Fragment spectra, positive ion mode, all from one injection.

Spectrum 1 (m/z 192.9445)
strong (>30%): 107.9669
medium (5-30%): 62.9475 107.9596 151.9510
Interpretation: Reads as inorganic or metal-containing ion. RT = 24.8 min Energy setting: 30.

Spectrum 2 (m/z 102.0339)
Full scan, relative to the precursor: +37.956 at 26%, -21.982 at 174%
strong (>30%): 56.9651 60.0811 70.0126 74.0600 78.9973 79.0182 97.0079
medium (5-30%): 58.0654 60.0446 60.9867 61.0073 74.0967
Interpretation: Not annotated. RT = 24.8 min Energy setting: 30.

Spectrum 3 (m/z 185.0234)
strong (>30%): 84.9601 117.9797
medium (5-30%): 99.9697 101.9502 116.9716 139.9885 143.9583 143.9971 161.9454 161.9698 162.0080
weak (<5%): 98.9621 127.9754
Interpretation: Reads as inorganic or metal-containing ion. The spectrum may be mixed. RT = 24.8 min Energy setting: 30.

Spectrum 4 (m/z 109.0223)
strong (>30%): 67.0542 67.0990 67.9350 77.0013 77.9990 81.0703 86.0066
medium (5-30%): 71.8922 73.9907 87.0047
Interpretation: No annotation. The spectrum may be mixed. RT = 24.8 min Energy setting: 30.

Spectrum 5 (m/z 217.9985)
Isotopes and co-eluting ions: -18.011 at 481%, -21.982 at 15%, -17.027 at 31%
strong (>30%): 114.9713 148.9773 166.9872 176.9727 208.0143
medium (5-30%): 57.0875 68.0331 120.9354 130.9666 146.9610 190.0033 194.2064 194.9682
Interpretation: Reads as inorganic or metal-containing ion. RT = 24.8 min Energy setting: 30.

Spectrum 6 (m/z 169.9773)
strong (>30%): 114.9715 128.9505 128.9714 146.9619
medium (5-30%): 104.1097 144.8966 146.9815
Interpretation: Reads as inorganic or metal-containing ion. RT = 24.8 min Energy setting: 30.

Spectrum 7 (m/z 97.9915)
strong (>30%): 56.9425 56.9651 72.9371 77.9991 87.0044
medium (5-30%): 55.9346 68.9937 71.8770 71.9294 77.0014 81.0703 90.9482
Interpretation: Reads as inorganic or metal-containing ion. The spectrum may be mixed. RT = 24.8 min Energy setting: 30.

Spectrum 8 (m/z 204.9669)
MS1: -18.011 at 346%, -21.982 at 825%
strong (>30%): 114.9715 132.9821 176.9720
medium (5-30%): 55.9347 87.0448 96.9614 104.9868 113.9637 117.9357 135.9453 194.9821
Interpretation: Reads as inorganic or metal-containing ion. RT = 24.9 min Energy setting: 30.

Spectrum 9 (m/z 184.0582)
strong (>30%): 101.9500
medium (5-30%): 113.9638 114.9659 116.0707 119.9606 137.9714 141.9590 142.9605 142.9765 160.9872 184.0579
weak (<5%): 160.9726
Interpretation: Reads as inorganic or metal-containing ion. The spectrum may be mixed. RT = 24.9 min Energy setting: 30.

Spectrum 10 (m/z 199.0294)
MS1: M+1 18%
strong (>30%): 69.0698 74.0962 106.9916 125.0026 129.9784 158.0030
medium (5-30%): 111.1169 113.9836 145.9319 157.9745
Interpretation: Unknown. RT = 24.9 min Energy setting: 30.

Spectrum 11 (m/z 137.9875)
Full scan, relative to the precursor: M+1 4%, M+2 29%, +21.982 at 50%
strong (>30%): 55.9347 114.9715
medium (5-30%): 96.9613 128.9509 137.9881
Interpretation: Reads as inorganic or metal-containing ion. RT = 24.9 min Energy setting: 30.

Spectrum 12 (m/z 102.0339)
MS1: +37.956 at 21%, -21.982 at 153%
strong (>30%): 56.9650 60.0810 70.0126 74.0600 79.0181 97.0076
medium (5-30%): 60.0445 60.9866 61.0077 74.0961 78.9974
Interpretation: No annotation. RT = 24.9 min Energy setting: 30.

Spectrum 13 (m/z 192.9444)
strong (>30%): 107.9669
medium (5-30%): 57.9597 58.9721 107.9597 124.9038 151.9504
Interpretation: Reads as inorganic or metal-containing ion. RT = 24.9 min Energy setting: 30.

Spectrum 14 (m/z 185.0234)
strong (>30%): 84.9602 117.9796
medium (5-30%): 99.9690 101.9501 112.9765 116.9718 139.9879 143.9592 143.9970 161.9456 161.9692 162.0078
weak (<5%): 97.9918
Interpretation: Reads as inorganic or metal-containing ion. The spectrum may be mixed. RT = 24.9 min Energy setting: 30.

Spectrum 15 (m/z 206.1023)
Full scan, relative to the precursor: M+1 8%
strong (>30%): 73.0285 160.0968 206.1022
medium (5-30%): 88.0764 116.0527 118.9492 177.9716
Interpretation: Precursor loses CH2O2 to 160.0968. Fragment formulas: 160.0968 C7H14NO3+, 88.0764 C4H10NO+, 73.0285 C3H5O2+. Ion C8H16NO5+, likely [M+H]+ of C8H15NO5; structure open. Likely class: Carboxylic acids and derivatives. RT = 24.9 min Energy setting: 30.
Candidates for C8H15NO5 [M+H]+, with the chance of each: O=COCCN(CCO)CCOC=O (in silico), p=0.12 | something else, p=0.88

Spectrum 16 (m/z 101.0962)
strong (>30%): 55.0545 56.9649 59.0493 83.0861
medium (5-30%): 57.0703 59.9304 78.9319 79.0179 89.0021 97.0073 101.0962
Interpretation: Precursor loses H2O to 83.0861, C3H6 to 59.0493, C2H6O to 55.0545. Peaks explained: 83.0861 C6H11+, 59.0493 C3H7O+, 57.0703 C4H9+, 55.0545 C4H7+. Ion C6H13O+, likely [M+H]+ of C6H12O; structure open. The spectrum may be mixed. RT = 24.9 min Energy setting: 30.
Candidates for C6H12O [M+H]+, with the chance of each: Methyl isobutyl ketone, CC(=O)CC(C)C, p=0.34 | 3-Hexen-1-ol, CCC=CCCO, p=0.03 | Ethyl isopropyl ketone, CCC(=O)C(C)C, p=0.03 | something else, p=0.60

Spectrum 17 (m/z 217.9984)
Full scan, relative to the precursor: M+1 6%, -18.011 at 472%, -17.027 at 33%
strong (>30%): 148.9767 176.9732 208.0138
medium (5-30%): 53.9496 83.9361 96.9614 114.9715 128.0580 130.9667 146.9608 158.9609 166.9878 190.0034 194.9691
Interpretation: Reads as inorganic or metal-containing ion. RT = 24.9 min Energy setting: 30.

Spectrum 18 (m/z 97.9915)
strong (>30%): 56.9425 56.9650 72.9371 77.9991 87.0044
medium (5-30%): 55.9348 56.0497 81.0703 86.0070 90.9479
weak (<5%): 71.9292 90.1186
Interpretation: Probably not a sample metabolite as such: magnesium adduct ion, MgC2H4NS+. The spectrum may be mixed. RT = 24.9 min Energy setting: 30.

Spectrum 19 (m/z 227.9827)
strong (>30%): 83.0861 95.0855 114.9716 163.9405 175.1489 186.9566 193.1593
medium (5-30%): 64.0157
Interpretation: Reads as metal adduct ion. The spectrum may be mixed. RT = 24.9 min Energy setting: 30.

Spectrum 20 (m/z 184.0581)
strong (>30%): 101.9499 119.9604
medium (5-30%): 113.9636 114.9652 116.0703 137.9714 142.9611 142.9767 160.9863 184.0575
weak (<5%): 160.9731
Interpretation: Reads as inorganic or metal-containing ion. The spectrum may be mixed. RT = 24.9 min Energy setting: 30.

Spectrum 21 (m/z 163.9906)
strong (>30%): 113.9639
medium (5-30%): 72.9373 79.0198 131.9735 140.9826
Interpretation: Reads as inorganic or metal-containing ion. RT = 24.9 min Energy setting: 30.

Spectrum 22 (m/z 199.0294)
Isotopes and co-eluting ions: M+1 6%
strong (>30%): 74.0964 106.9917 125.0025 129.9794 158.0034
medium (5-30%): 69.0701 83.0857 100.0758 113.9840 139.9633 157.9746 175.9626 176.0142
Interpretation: Unassigned. RT = 24.9 min Energy setting: 30.

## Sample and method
Acquired on: Thermo Q Exactive Orbitrap
Run type: pooled QC
This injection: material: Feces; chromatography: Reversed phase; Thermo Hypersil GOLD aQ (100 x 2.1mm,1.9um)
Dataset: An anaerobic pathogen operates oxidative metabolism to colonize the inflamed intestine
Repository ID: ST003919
